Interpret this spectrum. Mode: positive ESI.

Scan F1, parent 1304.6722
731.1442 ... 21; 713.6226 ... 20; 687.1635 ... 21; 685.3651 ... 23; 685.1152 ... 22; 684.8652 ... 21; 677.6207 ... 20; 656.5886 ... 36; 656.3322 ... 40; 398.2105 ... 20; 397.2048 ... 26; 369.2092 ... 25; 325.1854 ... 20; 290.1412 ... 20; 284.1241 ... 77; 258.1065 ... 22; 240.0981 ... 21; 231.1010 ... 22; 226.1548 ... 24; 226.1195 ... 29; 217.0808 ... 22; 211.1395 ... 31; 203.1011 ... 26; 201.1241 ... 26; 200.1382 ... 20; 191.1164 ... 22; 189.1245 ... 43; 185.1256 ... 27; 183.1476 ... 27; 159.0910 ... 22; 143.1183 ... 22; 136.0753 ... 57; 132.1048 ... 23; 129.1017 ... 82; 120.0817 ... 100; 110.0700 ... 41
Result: Fragments with one fitting formula: 143.1183 C7H15N2O+. No confident formula. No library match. Retention 6.7 min.

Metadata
Organism or sample type: Homo sapiens
MS platform: maXis
Study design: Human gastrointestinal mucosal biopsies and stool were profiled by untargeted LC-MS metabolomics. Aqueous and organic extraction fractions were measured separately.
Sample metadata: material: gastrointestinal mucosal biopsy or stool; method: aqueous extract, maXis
Data set: Human dataset
Accession: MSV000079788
